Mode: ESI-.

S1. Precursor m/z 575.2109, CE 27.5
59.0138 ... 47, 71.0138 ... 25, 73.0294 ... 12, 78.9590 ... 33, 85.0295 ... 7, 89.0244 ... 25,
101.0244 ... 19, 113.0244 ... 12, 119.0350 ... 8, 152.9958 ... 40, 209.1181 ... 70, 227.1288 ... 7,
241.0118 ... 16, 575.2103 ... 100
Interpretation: Fragments with one fitting formula: 113.0244 C5H5O3-, 101.0244 C4H5O3-, 89.0244 C3H5O3-, 85.0295 C4H5O2-, 73.0294 C3H5O2-, 71.0138 C3H3O2-, 59.0138 C2H3O2-. Commonly read as 113.0244 (hexuronic acid or hexose fragment), 89.0244 (lactate), though other structures fit.

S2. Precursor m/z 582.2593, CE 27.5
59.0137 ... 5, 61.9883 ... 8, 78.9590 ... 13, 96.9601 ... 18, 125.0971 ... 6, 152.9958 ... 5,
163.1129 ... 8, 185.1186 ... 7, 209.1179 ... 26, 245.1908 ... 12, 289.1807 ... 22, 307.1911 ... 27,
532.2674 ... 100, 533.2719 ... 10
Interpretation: Fragments with one fitting formula: 163.1129 C11H15O-, 125.0971 C8H13O-, 59.0137 C2H3O2-.

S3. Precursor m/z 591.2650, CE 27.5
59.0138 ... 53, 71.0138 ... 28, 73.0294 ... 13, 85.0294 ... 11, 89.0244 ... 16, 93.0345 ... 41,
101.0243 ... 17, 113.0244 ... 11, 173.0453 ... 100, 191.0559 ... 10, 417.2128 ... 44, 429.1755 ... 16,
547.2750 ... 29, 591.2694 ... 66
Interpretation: Losses from the precursor: CO2 to 547.2750. Fragments with one fitting formula: 113.0244 C5H5O3-, 101.0243 C4H5O3-, 93.0345 C6H5O-, 89.0244 C3H5O3-, 85.0294 C4H5O2-, 73.0294 C3H5O2-, 71.0138 C3H3O2-, 59.0138 C2H3O2-. Commonly read as 93.0345 (phenolate), 89.0244 (lactate), though other structures fit.

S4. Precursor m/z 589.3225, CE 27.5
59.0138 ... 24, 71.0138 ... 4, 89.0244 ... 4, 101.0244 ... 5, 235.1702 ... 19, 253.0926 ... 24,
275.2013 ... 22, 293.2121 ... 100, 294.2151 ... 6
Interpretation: A weak lead: MGMG 19:3;O, C28H48O10, [M+HCOO]-.
Fragment ions: 293.2121 C18H29O3-; 253.0926 C9H17O8-; 235.1702 C15H23O2-; 101.0244 C4H5O3-; 89.0244 C3H5O3-; 71.0138 C3H3O2-; 59.0138 C2H3O2-

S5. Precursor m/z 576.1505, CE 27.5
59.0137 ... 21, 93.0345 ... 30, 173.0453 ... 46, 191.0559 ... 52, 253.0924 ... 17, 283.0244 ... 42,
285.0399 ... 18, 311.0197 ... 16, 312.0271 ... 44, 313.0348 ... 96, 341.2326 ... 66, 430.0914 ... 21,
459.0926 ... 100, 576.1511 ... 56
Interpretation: Fragments with one fitting formula: 93.0345 C6H5O-, 59.0137 C2H3O2-. Commonly read as 93.0345 (phenolate), though other structures fit.

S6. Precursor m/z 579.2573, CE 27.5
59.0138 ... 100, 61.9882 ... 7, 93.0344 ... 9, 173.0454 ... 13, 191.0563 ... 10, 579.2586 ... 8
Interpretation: Fragments with one fitting formula: 93.0344 C6H5O-, 59.0138 C2H3O2-.

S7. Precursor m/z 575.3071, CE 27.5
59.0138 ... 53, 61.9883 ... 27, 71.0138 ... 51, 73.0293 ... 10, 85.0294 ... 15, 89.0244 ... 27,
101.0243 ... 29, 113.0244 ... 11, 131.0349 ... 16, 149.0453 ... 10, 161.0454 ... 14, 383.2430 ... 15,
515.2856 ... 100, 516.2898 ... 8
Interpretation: The ion is C28H47O12-. Likely class: Prenol lipids.
Fragment ions: 161.0454 C6H9O5-; 149.0453 C5H9O5-; 131.0349 C5H7O4-; 113.0244 C5H5O3-; 101.0243 C4H5O3-; 89.0244 C3H5O3-; 85.0294 C4H5O2-; 73.0293 C3H5O2-; 71.0138 C3H3O2-; 59.0138 C2H3O2-

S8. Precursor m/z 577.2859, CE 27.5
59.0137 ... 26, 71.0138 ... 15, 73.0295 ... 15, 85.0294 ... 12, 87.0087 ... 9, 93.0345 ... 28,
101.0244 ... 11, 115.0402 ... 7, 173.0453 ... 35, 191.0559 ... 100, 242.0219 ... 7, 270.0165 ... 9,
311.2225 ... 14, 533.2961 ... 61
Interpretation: Tentative composition C27H45O13-.
Fragment ions: 311.2225 C18H31O4-; 191.0559 C7H11O6-; 173.0453 C7H9O5-; 115.0402 C5H7O3-; 101.0244 C4H5O3-; 93.0345 C6H5O-; 87.0087 C3H3O3-; 85.0294 C4H5O2-; 73.0295 C3H5O2-; 71.0138 C3H3O2-; 59.0137 C2H3O2-

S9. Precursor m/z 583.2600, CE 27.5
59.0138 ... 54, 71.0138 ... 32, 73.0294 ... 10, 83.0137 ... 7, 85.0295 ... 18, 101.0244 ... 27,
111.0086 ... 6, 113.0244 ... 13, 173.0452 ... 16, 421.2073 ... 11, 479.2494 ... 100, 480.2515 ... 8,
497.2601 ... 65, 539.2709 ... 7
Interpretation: Ion C25H43O15-, likely [M-H]- of C25H44O15; structure open.
Fragment ions: 539.2709 C24H43O13-; 497.2601 C22H41O12-; 479.2494 C22H39O11-; 173.0452 C7H9O5-; 113.0244 C5H5O3-; 111.0086 C5H3O3-; 101.0244 C4H5O3-; 85.0295 C4H5O2-; 83.0137 C4H3O2-; 73.0294 C3H5O2-; 71.0138 C3H3O2-; 59.0138 C2H3O2-

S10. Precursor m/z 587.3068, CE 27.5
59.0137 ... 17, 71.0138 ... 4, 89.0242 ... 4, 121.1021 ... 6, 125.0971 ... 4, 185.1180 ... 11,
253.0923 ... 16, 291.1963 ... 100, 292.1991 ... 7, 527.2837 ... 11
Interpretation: The ion is C29H47O12-.

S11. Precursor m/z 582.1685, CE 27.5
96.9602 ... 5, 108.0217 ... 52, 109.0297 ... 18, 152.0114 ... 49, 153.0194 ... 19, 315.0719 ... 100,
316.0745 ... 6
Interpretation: Ranked ion formulas (unconfirmed): C22H32NO17- 0.78. Under C22H32NO17-: main product ions: 315.0719 C13H15O9-, 153.0194 C7H5O4-, 109.0297 C6H5O2-.

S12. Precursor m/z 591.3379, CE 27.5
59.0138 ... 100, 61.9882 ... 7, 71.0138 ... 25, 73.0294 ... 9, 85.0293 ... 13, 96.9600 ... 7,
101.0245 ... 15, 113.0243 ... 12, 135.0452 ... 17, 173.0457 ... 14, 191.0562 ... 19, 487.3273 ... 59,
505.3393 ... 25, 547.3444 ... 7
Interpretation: Ion C29H51O12-, likely [M-H]- of C29H52O12; structure open.
Fragment ions: 505.3393 C26H49O9-; 487.3273 C26H47O8-; 191.0562 C7H11O6-; 173.0457 C7H9O5-; 135.0452 C8H7O2-; 113.0243 C5H5O3-; 101.0245 C4H5O3-; 85.0293 C4H5O2-; 73.0294 C3H5O2-; 71.0138 C3H3O2-; 59.0138 C2H3O2-

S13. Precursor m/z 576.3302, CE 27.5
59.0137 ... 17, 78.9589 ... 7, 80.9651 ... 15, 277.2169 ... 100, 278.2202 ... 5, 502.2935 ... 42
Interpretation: Tentative composition C28H51NO9P-.

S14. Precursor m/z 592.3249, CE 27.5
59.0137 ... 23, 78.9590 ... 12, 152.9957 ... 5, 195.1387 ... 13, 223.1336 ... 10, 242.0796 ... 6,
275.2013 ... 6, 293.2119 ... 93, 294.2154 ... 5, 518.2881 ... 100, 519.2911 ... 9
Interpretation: The ion is C28H51NO10P-. Likely class: Glycerophospholipids.
Fragment ions: 293.2119 C18H29O3-; 242.0796 C7H17NO6P-; 223.1336 C13H19O3-; 195.1387 C12H19O2-; 152.9957 C3H6O5P-; 78.9590 O3P-; 59.0137 C2H3O2-

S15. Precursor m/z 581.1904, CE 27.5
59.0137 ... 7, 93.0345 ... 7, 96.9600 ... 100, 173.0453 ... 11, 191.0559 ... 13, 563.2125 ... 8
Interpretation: Fragments with one fitting formula: 93.0345 C6H5O-, 59.0137 C2H3O2-.

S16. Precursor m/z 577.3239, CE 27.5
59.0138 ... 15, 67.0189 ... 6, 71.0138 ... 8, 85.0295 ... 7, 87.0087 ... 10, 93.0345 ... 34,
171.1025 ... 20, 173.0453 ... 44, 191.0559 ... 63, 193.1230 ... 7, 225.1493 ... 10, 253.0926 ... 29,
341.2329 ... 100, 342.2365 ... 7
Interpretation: The ion is C28H49O12-.
Fragment ions: 253.0926 C9H17O8-; 225.1493 C13H21O3-; 193.1230 C12H17O2-; 191.0559 C7H11O6-; 173.0453 C7H9O5-; 171.1025 C9H15O3-; 93.0345 C6H5O-; 87.0087 C3H3O3-; 85.0295 C4H5O2-; 71.0138 C3H3O2-; 67.0189 C4H3O-; 59.0138 C2H3O2-

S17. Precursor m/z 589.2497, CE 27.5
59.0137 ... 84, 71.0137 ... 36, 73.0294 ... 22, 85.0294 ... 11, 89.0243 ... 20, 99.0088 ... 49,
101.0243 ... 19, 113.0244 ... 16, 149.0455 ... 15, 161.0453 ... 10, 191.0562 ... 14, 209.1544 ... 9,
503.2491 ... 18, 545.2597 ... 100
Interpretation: Ion C27H41O14-, likely [M-H]- of C27H42O14; structure open.
Fragment ions: 209.1544 C13H21O2-; 191.0562 C7H11O6-; 161.0453 C6H9O5-; 149.0455 C5H9O5-; 113.0244 C5H5O3-; 101.0243 C4H5O3-; 99.0088 C4H3O3-; 89.0243 C3H5O3-; 85.0294 C4H5O2-; 73.0294 C3H5O2-; 71.0137 C3H3O2-; 59.0137 C2H3O2-

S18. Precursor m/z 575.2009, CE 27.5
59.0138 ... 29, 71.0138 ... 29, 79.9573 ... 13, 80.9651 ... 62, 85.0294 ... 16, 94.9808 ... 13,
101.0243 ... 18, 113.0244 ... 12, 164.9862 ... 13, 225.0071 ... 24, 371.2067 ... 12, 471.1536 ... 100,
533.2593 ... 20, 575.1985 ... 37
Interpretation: Fragments with one fitting formula: 113.0244 C5H5O3-, 101.0243 C4H5O3-, 85.0294 C4H5O2-, 71.0138 C3H3O2-, 59.0138 C2H3O2-.

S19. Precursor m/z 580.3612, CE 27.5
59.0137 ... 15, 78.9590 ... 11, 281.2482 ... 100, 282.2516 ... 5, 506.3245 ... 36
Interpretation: The ion is C28H55NO9P-.

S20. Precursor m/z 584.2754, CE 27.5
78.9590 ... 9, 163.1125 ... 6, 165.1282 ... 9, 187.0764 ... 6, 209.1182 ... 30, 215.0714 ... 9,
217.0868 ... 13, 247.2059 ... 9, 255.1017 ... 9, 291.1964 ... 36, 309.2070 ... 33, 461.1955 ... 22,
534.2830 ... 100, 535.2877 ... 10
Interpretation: No annotation.

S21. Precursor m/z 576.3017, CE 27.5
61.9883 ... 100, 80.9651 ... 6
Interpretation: Ranked ion formulas (unconfirmed): C31H46NO7S- 0.18.

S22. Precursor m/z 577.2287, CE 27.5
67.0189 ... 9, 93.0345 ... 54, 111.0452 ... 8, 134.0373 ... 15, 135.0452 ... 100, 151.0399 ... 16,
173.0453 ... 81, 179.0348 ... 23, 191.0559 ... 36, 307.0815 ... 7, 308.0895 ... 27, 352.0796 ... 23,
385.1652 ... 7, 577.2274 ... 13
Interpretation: Fragments with one fitting formula: 111.0452 C6H7O2-, 93.0345 C6H5O-, 67.0189 C4H3O-. Commonly read as 93.0345 (phenolate), though other structures fit.

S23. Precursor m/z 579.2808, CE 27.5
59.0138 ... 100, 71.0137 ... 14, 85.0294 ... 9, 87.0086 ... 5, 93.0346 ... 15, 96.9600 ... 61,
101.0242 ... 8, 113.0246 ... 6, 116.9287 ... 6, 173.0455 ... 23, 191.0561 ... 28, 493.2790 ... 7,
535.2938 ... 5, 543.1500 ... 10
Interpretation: Tentative composition C30H43O11-.
Fragment ions: 535.2938 C29H43O9-; 191.0561 C7H11O6-; 173.0455 C7H9O5-; 113.0246 C5H5O3-; 101.0242 C4H5O3-; 93.0346 C6H5O-; 87.0086 C3H3O3-; 85.0294 C4H5O2-; 71.0137 C3H3O2-; 59.0138 C2H3O2-

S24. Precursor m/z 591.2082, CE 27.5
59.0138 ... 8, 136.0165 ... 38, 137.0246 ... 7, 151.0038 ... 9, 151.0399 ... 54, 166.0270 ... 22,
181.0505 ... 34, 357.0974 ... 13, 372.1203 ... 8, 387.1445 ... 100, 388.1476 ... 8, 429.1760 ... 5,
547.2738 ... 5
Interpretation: Ion C29H35O13-, likely [M-H]- of C29H36O13; structure open. Likely class: Lignan glycosides.
Fragment ions: 181.0505 C9H9O4-; 166.0270 C8H6O4-•; 151.0399 C8H7O3-; 137.0246 C7H5O3-; 136.0165 C7H4O3-•; 59.0138 C2H3O2-

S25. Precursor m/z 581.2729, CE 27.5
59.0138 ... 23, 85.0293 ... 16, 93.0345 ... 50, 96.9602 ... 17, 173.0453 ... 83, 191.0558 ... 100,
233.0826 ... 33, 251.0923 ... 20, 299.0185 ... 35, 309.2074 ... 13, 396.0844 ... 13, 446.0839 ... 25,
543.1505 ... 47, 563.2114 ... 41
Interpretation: Fragments with one fitting formula: 93.0345 C6H5O-, 85.0293 C4H5O2-, 59.0138 C2H3O2-. Commonly read as 93.0345 (phenolate), though other structures fit.

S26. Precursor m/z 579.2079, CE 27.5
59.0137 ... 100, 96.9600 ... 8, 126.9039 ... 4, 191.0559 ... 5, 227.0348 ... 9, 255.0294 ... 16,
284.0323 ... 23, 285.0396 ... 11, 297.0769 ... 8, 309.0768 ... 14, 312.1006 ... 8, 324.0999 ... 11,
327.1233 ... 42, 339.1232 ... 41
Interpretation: [M+CH3COO]- of C26H32O11; probably Dehydrodiconiferyl alcohol 4-O-beta-D-glucopyranoside, COc1cc(C2Oc3c(OC)cc(C=CCO)cc3C2CO)ccc1OC1OC(CO)C(O)C(O)C1O or a near isomer.

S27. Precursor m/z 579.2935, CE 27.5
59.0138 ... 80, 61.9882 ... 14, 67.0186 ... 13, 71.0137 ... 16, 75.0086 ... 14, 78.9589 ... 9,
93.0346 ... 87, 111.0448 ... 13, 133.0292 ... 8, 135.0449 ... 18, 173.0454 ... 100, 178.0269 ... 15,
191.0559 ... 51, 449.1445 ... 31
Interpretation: Fragments with one fitting formula: 93.0346 C6H5O-, 75.0086 C2H3O3-, 71.0137 C3H3O2-, 59.0138 C2H3O2-. Commonly read as 93.0346 (phenolate), though other structures fit.

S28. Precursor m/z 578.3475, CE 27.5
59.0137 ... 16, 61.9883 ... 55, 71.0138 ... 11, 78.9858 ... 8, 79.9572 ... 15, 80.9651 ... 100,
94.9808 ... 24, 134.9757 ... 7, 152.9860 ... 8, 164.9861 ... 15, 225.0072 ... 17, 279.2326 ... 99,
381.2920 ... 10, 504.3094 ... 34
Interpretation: Tentative composition C28H53NO9P-.

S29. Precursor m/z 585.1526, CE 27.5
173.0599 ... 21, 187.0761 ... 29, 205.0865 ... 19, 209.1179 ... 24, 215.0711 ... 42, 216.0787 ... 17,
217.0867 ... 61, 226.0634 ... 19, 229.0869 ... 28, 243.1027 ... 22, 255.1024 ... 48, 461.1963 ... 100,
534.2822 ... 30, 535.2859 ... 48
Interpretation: No confident match or formula.

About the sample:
Species named by the depositors: Calystegia hederacea
MS platform: Q Exactive
Title: Reference metabolome of Calystegia hederacea, several tissues, redundant spectra removed
